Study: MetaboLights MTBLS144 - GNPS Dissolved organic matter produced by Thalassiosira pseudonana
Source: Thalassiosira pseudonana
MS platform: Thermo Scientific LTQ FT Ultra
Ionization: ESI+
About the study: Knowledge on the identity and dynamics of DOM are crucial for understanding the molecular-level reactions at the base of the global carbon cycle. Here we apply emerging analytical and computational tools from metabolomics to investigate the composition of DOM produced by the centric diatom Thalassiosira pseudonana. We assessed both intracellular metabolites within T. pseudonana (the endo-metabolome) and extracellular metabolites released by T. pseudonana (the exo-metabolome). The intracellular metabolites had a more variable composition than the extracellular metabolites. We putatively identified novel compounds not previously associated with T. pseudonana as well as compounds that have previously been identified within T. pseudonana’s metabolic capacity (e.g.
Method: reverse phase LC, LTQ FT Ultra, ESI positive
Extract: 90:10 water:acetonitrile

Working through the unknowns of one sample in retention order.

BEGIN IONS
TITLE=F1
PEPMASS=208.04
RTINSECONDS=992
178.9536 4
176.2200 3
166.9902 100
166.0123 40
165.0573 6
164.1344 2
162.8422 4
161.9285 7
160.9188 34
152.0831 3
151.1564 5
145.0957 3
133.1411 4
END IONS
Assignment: Reads as inorganic or metal-containing ion. This scan alone may not settle the call.

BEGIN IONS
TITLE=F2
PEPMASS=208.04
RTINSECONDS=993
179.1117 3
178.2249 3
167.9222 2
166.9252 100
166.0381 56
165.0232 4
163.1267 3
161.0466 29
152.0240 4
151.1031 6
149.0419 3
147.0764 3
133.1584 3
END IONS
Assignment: Reads as inorganic or metal-containing ion. This scan alone may not settle the call.

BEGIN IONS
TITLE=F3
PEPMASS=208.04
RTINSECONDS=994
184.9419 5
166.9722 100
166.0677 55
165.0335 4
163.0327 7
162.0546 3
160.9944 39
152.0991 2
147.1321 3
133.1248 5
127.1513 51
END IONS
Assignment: Reads as inorganic or metal-containing ion. This scan alone may not settle the call.

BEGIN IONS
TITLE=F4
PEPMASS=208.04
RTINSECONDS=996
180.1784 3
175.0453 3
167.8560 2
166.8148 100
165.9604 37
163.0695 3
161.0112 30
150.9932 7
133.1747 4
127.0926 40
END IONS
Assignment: Reads as inorganic or metal-containing ion. This scan alone may not settle the call.

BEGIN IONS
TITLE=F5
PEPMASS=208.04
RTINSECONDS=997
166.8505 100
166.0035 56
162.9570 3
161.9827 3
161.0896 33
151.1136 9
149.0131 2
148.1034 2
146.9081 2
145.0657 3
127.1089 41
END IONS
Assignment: Reads as inorganic or metal-containing ion. This scan alone may not settle the call.

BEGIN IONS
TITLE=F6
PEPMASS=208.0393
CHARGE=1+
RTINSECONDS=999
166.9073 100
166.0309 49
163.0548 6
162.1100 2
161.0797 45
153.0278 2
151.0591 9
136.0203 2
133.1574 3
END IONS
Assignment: Reads as inorganic or metal-containing ion. This scan alone may not settle the call.

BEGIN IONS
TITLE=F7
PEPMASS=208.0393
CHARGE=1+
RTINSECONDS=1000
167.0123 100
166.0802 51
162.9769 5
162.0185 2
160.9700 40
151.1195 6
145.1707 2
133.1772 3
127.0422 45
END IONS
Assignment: Reads as inorganic or metal-containing ion. This scan alone may not settle the call.

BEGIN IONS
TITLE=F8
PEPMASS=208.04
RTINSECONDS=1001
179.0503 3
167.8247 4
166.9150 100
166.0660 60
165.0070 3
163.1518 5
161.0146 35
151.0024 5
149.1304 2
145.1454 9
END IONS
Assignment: Reads as inorganic or metal-containing ion. This scan alone may not settle the call.
